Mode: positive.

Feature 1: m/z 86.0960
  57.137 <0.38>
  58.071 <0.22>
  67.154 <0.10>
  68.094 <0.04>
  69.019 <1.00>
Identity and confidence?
Ion formula probably C5H12N+. A better scan would help confirm this. Some main peaks are unassigned, so the spectrum may be mixed. RT 4.9 min.

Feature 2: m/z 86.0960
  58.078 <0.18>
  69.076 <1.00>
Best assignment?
Ion formula probably C5H12N+. A better scan would help confirm this. Some main peaks are unassigned, so the spectrum may be mixed. RT 4.9 min.

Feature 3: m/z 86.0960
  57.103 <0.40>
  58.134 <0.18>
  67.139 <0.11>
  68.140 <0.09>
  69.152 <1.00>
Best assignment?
Ion formula probably C5H12N+. A better scan would help confirm this. Some main peaks are unassigned, so the spectrum may be mixed. RT 4.9 min.

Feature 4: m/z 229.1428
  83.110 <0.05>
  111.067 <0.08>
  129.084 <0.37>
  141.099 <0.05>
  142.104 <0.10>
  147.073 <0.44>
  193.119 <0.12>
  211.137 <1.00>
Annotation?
Ion formula probably C12H21O4+. A better scan would help confirm this. Some main peaks are unassigned, so the spectrum may be mixed. RT 4.9 min.

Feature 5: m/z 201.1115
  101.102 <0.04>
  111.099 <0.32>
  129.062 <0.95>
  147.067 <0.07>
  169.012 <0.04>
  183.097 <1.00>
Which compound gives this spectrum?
Ion formula probably C10H17O4+. A better scan would help confirm this. Some main peaks are unassigned, so the spectrum may be mixed. RT 4.9 min.

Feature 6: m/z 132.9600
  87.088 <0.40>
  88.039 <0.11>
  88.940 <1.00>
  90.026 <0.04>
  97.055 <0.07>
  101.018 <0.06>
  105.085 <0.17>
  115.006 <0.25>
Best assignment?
Reads as inorganic or metal-containing ion. A better scan would help confirm this. RT 5.2 min.

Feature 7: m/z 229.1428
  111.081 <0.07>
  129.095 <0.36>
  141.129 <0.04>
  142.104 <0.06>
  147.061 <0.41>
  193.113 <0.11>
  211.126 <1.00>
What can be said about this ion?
Ion formula probably C12H21O4+. A better scan would help confirm this. Some main peaks are unassigned, so the spectrum may be mixed. RT 5.4 min.

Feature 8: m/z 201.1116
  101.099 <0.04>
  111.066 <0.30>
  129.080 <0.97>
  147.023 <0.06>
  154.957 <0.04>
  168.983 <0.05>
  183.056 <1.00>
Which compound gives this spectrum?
Ion formula probably C10H17O4+. A better scan would help confirm this. Some main peaks are unassigned, so the spectrum may be mixed. RT 5.4 min.

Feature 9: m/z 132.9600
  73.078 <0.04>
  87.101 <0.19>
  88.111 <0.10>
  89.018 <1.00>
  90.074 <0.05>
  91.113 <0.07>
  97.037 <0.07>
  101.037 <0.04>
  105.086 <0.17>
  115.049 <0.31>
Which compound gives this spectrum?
Reads as inorganic or metal-containing ion. A better scan would help confirm this. RT 6.0 min.

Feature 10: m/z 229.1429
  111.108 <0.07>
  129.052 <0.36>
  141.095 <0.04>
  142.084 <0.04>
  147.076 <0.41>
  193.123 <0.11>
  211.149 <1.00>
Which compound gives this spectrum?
Ion formula probably C12H21O4+. A better scan would help confirm this. Some main peaks are unassigned, so the spectrum may be mixed. RT 6.1 min.

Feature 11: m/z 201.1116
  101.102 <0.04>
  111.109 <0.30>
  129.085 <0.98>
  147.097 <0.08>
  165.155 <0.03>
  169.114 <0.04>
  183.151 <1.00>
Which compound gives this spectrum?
Ion formula probably C10H17O4+. A better scan would help confirm this. Some main peaks are unassigned, so the spectrum may be mixed. RT 6.1 min.

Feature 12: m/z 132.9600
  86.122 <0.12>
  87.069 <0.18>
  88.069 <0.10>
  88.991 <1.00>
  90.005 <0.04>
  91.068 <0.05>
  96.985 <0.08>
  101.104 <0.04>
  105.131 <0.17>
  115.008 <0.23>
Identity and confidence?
Reads as inorganic or metal-containing ion. A better scan would help confirm this. RT 6.5 min.

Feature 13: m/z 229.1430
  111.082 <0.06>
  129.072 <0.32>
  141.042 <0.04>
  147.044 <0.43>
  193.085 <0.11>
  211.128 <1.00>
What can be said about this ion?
Ion formula probably C12H21O4+. A better scan would help confirm this. RT 6.9 min.

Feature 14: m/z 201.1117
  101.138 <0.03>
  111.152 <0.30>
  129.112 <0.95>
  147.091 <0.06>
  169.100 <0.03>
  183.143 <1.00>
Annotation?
Ion formula probably C10H17O4+. A better scan would help confirm this. Some main peaks are unassigned, so the spectrum may be mixed. RT 6.9 min.

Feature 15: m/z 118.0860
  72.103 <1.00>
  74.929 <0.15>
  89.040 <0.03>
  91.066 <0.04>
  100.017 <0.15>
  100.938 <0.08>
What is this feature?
Ion formula probably C5H12NO2+. Some main peaks are unassigned, so the spectrum may be mixed. RT 7.1 min.

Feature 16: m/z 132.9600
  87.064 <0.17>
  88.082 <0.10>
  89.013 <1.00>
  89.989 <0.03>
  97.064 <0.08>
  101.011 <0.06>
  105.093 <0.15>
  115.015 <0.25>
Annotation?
Reads as inorganic or metal-containing ion. A better scan would help confirm this. RT 7.1 min.

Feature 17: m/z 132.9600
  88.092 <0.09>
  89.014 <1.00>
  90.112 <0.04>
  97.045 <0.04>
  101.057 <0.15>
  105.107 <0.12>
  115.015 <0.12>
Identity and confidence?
Reads as inorganic or metal-containing ion. A better scan would help confirm this. RT 7.5 min.

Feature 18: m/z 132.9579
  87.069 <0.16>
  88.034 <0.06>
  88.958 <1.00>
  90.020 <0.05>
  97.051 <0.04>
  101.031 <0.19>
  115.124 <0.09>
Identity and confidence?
Reads as inorganic or metal-containing ion. A better scan would help confirm this. RT 7.7 min.

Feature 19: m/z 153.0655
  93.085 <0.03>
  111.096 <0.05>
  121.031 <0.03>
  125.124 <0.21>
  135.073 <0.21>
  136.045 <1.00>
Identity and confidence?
Ion formula probably C7H9N2O2+. A better scan would help confirm this. Some main peaks are unassigned, so the spectrum may be mixed. RT 7.9 min.

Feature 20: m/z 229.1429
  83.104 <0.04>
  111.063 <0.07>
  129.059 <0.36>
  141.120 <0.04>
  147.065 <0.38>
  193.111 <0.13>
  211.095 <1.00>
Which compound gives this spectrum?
Composition C12H21O4+; not identified further. A better scan would help confirm this. Some main peaks are unassigned, so the spectrum may be mixed. RT 7.9 min.

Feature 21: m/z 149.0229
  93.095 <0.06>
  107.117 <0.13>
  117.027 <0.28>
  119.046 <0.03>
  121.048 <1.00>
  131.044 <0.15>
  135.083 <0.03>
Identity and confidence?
Ion formula probably C8H5O3+. A better scan would help confirm this. Some main peaks are unassigned, so the spectrum may be mixed. RT 7.9 min.

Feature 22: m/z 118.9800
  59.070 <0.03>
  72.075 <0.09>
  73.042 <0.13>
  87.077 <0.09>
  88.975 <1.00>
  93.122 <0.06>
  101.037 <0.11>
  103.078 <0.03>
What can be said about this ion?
Reads as inorganic or metal-containing ion. A better scan would help confirm this. RT 7.9 min.

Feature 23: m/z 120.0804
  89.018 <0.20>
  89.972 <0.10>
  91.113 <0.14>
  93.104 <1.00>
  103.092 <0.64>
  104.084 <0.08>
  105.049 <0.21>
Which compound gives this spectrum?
Ion formula probably C8H10N+. A better scan would help confirm this. Some main peaks are unassigned, so the spectrum may be mixed. RT 7.9 min.

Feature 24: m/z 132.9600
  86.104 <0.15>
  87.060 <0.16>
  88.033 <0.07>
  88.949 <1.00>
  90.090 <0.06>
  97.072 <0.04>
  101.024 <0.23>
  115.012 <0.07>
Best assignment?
Reads as inorganic or metal-containing ion. A better scan would help confirm this. RT 8.0 min.

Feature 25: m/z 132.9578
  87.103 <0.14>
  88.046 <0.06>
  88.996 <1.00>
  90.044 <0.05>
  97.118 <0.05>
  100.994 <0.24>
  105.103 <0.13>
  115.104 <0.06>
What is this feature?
Reads as inorganic or metal-containing ion. A better scan would help confirm this. RT 8.1 min.

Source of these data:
MS platform: LTQ Orbitrap Velos (Thermo Scientific)
This injection: run type: pooled QC
Data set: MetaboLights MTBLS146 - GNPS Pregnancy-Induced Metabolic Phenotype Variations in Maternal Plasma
